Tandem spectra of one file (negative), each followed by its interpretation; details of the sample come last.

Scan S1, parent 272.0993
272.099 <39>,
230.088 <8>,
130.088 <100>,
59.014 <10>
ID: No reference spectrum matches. Tentative formulas, best first: C8H18NO9- 0.36. Small ions: 59.014 C2H3O2-. Energy setting: 27.5.

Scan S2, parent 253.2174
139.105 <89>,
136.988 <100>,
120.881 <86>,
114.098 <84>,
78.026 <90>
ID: The ion is C16H29O2-. Much of the strong signal is not assigned to this ion. Energy setting: 27.5.

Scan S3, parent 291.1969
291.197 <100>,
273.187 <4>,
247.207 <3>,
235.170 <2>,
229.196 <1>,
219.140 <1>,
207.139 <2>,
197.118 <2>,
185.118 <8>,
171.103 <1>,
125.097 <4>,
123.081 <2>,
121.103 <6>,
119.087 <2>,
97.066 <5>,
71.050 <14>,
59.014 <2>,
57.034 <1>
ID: Tentatively the lipid FA 18:4;O (C18H28O3, [M-H]-). Energy setting: 27.5.
Assigned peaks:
- 57.034: C3H5O-
- 59.014: C2H3O2-
- 71.050: C4H7O-
- 97.066: C6H9O- loss of C12H18O2
- 119.087: C9H11- loss of C9H16O3
- 121.103: C9H13- loss of C9H14O3
- 123.081: C8H11O- loss of C10H16O2
- 125.097: C8H13O- loss of C10H14O2
- 171.103: C9H15O3- loss of C9H12
- 185.118: C10H17O3- loss of C8H10
- 197.118: C11H17O3- loss of C7H10
- 207.139: C13H19O2- loss of C5H8O
- 219.140: C14H19O2- loss of C4H8O
- 229.196: C17H25- loss of CH2O3
- 235.170: C15H23O2- loss of C3H4O
- 247.207: C17H27O- loss of CO2
- 273.187: C18H25O2- loss of H2O
- 291.197: C18H27O3- (precursor)

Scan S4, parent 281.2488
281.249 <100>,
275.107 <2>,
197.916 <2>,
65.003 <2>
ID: Tentatively the lipid FA 18:1 (C18H34O2, [M-H]-). Energy setting: 27.5.

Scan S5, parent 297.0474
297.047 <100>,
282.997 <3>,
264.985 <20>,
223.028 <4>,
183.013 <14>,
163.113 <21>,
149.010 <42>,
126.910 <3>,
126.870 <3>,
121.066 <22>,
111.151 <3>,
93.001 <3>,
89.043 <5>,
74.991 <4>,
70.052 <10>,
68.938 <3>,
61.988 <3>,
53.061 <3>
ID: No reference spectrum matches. No confident formula. Energy setting: 27.5.

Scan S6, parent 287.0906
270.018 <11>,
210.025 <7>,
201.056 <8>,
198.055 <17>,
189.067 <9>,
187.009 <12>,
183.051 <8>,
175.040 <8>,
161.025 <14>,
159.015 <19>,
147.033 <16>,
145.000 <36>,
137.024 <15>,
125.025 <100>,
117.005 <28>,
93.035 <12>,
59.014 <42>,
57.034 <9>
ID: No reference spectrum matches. No confident formula. Small ions: 125.025 C6H5O3-, 93.035 C6H5O-, 59.014 C2H3O2-, 57.034 C3H5O-. Energy setting: 27.5.

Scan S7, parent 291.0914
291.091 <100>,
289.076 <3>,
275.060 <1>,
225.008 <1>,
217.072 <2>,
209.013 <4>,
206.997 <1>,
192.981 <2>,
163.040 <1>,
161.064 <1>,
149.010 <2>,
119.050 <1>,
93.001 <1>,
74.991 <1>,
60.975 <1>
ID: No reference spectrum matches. Tentative formulas, best first: C12H19O6S- 0.48. Energy setting: 27.5.

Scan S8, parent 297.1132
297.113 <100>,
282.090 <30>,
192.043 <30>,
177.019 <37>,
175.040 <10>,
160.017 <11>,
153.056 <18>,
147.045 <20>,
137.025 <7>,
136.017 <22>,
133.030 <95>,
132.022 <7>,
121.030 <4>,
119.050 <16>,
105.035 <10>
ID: Tentatively COc1cc(C=CC(=O)OCCc2ccccc2)ccc1O or a related isomer (C18H18O4, [M-H]-). Energy setting: 27.5.
Assigned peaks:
- 105.035: C7H5O- loss of C11H12O3
- 119.050: C8H7O- loss of C10H10O3
- 121.030: C7H5O2- loss of C11H12O2
- 133.030: C8H5O2- loss of C10H12O2
- 136.017: C7H4O3-•
- 137.025: C7H5O3- loss of C11H12O
- 147.045: C9H7O2- loss of C9H10O2
- 153.056: C8H9O3- loss of C10H8O
- 175.040: C10H7O3- loss of C8H10O
- 177.019: C9H5O4- loss of C9H12
- 192.043: C10H8O4-•
- 282.090: C17H14O4-•
- 297.113: C18H17O4- (precursor)
Structure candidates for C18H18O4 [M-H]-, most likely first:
- COc1cc(C=CC(=O)OCCc2ccccc2)ccc1O 0.40
- not listed 0.60

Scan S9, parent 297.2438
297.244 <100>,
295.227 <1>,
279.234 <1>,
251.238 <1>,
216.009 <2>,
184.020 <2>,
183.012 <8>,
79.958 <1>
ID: The ion is C18H33O3-. Energy setting: 27.5.

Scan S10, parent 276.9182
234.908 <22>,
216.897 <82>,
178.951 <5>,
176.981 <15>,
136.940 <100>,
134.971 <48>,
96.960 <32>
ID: Likely inorganic or metal-containing ion. Energy setting: 27.5.

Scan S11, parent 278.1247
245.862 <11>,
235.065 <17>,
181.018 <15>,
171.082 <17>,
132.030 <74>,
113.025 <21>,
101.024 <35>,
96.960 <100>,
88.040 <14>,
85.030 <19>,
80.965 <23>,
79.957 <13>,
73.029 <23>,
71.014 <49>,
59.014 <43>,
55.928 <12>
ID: Tentative composition C11H20NO7-. Energy setting: 27.5.
Assigned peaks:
- 59.014: C2H3O2-
- 71.014: C3H3O2-
- 73.029: C3H5O2-
- 85.030: C4H5O2- loss of C7H15NO5
- 88.040: C3H6NO2- loss of C8H14O5
- 101.024: C4H5O3- loss of C7H15NO4
- 113.025: C5H5O3- loss of C6H15NO4
- 132.030: C4H6NO4- loss of C7H14O3
Structure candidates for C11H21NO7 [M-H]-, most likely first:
- CC1(C)CONC1OC1OC(CO)C(O)C(O)C1O 0.06
- CC(=O)NCCCOC1OC(CO)C(O)C(O)C1O 0.04
- not listed 0.90

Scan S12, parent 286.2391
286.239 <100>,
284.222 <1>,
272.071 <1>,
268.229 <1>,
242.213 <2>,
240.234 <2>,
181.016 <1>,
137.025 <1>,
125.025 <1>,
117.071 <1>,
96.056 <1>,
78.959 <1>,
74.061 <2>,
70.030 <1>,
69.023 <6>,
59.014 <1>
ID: The ion is C16H32NO3-. Energy setting: 27.5.

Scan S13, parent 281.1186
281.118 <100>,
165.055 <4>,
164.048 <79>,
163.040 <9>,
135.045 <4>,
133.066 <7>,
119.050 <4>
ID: Tentatively Obovatol, C=CCc1ccc(Oc2cc(CC=C)cc(O)c2O)cc1 or a related isomer (C18H18O3, [M-H]-). Likely class: Benzene and substituted derivatives. Energy setting: 27.5.
Assigned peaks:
- 119.050: C8H7O- loss of C10H10O2
- 133.066: C9H9O- loss of C9H8O2
- 135.045: C8H7O2- loss of C10H10O
- 163.040: C9H7O3- loss of C9H10
- 164.048: C9H8O3-•
- 281.118: C18H17O3- (precursor)
Structure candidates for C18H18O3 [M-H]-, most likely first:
- Obovatol, C=CCc1ccc(Oc2cc(CC=C)cc(O)c2O)cc1 0.49
- not listed 0.51

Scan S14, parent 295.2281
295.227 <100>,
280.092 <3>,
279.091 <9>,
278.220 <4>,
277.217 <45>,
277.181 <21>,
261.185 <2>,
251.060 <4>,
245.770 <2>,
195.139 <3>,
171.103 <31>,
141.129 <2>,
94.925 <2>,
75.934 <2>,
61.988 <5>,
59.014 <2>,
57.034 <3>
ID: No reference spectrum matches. No confident formula. Losses from the precursor: H2O to 277.217. Small ions: 171.103 C9H15O3-, 59.014 C2H3O2-, 57.034 C3H5O-. Energy setting: 27.5.

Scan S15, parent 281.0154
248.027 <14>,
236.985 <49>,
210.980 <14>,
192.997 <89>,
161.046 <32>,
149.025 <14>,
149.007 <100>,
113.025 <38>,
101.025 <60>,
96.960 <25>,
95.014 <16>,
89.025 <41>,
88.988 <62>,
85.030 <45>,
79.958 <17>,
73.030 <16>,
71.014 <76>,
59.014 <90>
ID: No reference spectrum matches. Tentative formulas, best first: C9H13O6S2- 0.31. Small ions: 89.025 C3H5O3-, 73.030 C3H5O2-, 71.014 C3H3O2-, 59.014 C2H3O2-. Possible markers: 89.025 (lactate). Energy setting: 27.5.

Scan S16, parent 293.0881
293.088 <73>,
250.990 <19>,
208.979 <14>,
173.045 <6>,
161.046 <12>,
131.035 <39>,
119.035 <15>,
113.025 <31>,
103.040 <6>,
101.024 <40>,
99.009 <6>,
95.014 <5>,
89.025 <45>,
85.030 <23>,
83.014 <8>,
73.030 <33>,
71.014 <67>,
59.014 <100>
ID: C11H17O9-; most likely C11H18O9 as [M-H]-. No structure assigned. Likely class: Organooxygen compounds. Energy setting: 27.5.
Assigned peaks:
- 59.014: C2H3O2-
- 71.014: C3H3O2-
- 73.030: C3H5O2-
- 83.014: C4H3O2-
- 85.030: C4H5O2-
- 89.025: C3H5O3-
- 95.014: C5H3O2- loss of C6H14O7
- 99.009: C4H3O3- loss of C7H14O6
- 101.024: C4H5O3- loss of C7H12O6
- 103.040: C4H7O3- loss of C7H10O6
- 113.025: C5H5O3- loss of C6H12O6
- 119.035: C4H7O4- loss of C7H10O5
- 131.035: C5H7O4- loss of C6H10O5
- 161.046: C6H9O5- loss of C5H8O4
- 173.045: C7H9O5- loss of C4H8O4
- 293.088: C11H17O9- (precursor)

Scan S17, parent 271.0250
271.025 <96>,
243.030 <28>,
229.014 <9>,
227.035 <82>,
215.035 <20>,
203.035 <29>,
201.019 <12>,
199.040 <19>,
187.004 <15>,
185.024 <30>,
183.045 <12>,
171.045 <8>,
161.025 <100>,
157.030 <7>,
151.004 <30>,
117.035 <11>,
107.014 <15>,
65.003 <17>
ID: C14H7O6-; most likely C14H8O6 as [M-H]-. No structure assigned. Energy setting: 27.5.
Assigned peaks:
- 65.003: C4HO-
- 171.045: C11H7O2- loss of C3O4
- 183.045: C12H7O2- loss of C2O4
- 199.040: C12H7O3- loss of C2O3
- 215.035: C12H7O4- loss of C2O2
- 227.035: C13H7O4- loss of CO2
- 243.030: C13H7O5- loss of CO
- 271.025: C14H7O6- (precursor)
Structure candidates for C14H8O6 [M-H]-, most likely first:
- O=C1c2cocc2C(=O)C2c3c(O)cc(O)cc3OC12 0.05
- Aplidioxin B, O=c1ccc2oc3c(=CO)c(=O)ccc=3oc=2c1=CO 0.04
- 1,3,5,7-tetrahydroxyanthracene-9,10-dione, O=C1c2cc(O)cc(O)c2C(=O)c2cc(O)cc(O)c21 0.03
- not listed 0.88

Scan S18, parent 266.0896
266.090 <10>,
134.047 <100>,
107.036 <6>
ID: [M-H]- of C10H13N5O4, probably Adenosine, Nc1ncnc2c1ncn2C1OC(CO)C(O)C1O. Energy setting: 27.5.
Assigned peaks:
- 107.036: C4H3N4- loss of C6H9NO4
- 134.047: C5H4N5- deprotonated adenine
- 266.090: C10H12N5O4- (precursor)
Structure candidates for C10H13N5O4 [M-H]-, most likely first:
- Adenosine, Nc1ncnc2c1ncn2C1OC(CO)C(O)C1O 0.78
- not listed 0.22

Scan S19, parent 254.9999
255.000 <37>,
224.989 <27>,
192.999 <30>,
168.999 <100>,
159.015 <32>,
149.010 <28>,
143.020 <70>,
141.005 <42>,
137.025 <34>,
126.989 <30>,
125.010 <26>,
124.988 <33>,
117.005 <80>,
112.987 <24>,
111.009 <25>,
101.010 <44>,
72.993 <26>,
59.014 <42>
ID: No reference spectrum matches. No confident formula. Losses from the precursor: CH2O to 224.989, C3H2O3 to 168.999. Energy setting: 27.5.

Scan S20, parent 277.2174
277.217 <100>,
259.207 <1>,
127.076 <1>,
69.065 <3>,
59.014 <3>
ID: C18H29O2-; most likely C18H30O2 as [M-H]-. No structure assigned. Energy setting: 27.5.
Assigned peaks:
- 59.014: C2H3O2-
- 127.076: C7H11O2- loss of C11H18
- 259.207: C18H27O- loss of H2O
- 277.217: C18H29O2- (precursor)

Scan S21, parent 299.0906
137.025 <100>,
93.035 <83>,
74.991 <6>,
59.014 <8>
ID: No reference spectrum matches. No confident formula. Small ions: 93.035 C6H5O-, 59.014 C2H3O2-. Possible markers: 93.035 (phenolate). Energy setting: 27.5.

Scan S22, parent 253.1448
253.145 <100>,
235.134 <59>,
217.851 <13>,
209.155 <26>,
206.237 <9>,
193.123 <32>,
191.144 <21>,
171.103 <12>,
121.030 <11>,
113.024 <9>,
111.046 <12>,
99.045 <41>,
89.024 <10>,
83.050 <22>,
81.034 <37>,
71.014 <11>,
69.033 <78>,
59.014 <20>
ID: The ion is C14H21O4-. Energy setting: 27.5.
Assigned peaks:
- 59.014: C2H3O2- loss of C12H18O2
- 71.014: C3H3O2- loss of C11H18O2
- 81.034: C5H5O- loss of C9H16O3
- 83.050: C5H7O- loss of C9H14O3
- 89.024: C3H5O3- loss of C11H16O
- 99.045: C5H7O2- loss of C9H14O2
- 111.046: C6H7O2- loss of C8H14O2
- 113.024: C5H5O3- loss of C9H16O
- 121.030: C7H5O2- loss of C7H16O2
- 171.103: C9H15O3- loss of C5H6O
- 191.144: C13H19O- loss of CH2O3
- 193.123: C12H17O2- loss of C2H4O2
- 209.155: C13H21O2- loss of CO2
- 235.134: C14H19O3- loss of H2O
- 253.145: C14H21O4- (precursor)

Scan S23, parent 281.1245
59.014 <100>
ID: C11H21O8-; most likely C9H18O6 as [M+CH3COO]-. No structure assigned. Energy setting: 27.5.
Assigned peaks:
- 59.014: C2H3O2-
Structure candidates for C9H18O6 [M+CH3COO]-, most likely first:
- 2-(hydroxymethyl)-6-propan-2-yloxyoxane-3,4,5-triol, CC(C)OC1OC(CO)C(O)C(O)C1O 0.11
- 2,5-bis(hydroxymethyl)-2-propan-2-yloxyoxolane-3,4-diol, CC(C)OC1(CO)OC(CO)C(O)C1O 0.04
- not listed 0.85

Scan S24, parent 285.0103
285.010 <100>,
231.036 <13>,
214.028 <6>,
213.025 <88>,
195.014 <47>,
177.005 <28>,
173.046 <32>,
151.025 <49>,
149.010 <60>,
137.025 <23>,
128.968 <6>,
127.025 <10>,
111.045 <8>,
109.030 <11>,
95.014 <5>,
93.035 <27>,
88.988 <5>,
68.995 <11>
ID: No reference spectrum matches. No confident formula. Energy setting: 27.5.

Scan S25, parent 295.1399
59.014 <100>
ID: C12H23O8-; most likely C10H20O6 as [M+CH3COO]-. No structure assigned. Energy setting: 27.5.
Assigned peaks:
- 59.014: C2H3O2-

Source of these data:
Source given for the study: Schisandra chinensis
Mass spectrometer: Q Exactive
Data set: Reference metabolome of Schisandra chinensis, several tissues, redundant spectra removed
